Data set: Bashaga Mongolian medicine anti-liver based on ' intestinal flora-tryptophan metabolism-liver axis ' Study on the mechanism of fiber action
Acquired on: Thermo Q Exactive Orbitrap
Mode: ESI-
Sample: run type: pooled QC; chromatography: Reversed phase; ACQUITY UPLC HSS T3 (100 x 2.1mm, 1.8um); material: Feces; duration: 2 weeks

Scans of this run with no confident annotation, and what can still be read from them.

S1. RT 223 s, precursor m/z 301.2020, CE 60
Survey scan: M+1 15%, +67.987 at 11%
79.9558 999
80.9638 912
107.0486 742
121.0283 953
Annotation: Tentative composition C16H29O5-. Some main peaks are unassigned, so the spectrum may be mixed.

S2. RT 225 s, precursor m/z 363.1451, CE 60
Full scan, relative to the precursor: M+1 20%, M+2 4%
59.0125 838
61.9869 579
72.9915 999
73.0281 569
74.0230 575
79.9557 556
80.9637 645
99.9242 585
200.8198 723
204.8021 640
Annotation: Tentative composition C19H23O7-. Some main peaks are unassigned, so the spectrum may be mixed.

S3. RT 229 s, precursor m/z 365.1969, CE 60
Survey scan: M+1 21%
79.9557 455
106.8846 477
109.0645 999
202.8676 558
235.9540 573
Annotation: Tentative composition C20H29O6-. Some main peaks are unassigned, so the spectrum may be mixed.

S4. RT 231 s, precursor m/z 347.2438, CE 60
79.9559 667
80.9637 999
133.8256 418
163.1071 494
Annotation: Tentative composition C18H35O6-. Some main peaks are unassigned, so the spectrum may be mixed. The spectrum may be mixed.

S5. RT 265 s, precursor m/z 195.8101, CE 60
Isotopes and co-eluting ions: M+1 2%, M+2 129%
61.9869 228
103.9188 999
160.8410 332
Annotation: Likely inorganic or metal-containing ion. This scan alone may not settle the call. Estimated probability 0.78.

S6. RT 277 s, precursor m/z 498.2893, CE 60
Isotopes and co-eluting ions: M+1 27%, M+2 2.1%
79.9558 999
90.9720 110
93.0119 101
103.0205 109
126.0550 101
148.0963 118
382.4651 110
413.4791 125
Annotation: Tentative composition C26H44NO6S-. Some main peaks are unassigned, so the spectrum may be mixed.

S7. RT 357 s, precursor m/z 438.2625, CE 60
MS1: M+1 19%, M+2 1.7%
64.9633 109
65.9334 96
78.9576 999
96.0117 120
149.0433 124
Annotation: Composition C20H41NO7P-; not identified further.

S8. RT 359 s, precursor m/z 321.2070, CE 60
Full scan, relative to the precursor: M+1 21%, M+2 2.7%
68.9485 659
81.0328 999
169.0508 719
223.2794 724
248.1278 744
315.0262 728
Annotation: Tentative composition C19H29O4-. Some main peaks are unassigned, so the spectrum may be mixed.

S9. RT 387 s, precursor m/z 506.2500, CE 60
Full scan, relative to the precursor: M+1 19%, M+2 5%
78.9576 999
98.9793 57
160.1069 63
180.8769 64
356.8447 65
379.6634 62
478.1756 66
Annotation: Tentative composition C21H42NNaO9P-. This ion alone may not settle the call.

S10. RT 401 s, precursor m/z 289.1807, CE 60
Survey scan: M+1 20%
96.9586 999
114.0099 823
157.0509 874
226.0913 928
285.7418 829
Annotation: Tentative composition C18H25O3-. This scan alone may not settle the call. Some main peaks are unassigned, so the spectrum may be mixed.

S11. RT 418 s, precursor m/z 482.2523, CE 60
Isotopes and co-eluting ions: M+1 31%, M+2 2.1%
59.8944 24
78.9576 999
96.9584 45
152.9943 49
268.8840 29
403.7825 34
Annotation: Tentative composition C21H41NO9P-. This scan alone may not settle the call.

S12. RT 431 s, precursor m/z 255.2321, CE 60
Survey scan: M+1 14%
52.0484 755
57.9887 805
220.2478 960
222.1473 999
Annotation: Tentative composition C16H31O2-. Possibly formed in the source. Some main peaks are unassigned, so the spectrum may be mixed.

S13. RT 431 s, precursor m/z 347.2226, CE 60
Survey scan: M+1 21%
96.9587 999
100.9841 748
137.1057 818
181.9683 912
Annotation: Tentative composition C21H31O4-. Some main peaks are unassigned, so the spectrum may be mixed.

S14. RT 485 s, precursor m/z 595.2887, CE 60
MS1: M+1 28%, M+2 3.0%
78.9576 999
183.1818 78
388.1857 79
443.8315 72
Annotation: Tentative composition C27H48O12P-.

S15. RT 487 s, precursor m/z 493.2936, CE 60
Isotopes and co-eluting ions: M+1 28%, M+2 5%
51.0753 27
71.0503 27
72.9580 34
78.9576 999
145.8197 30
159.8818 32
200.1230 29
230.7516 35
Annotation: Tentative composition C24H46O8P-.

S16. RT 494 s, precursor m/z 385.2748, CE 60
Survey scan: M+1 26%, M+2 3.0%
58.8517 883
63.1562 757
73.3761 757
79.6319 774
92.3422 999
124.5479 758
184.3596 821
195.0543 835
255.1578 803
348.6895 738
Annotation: Tentative composition C25H37O3-. Some main peaks are unassigned, so the spectrum may be mixed.
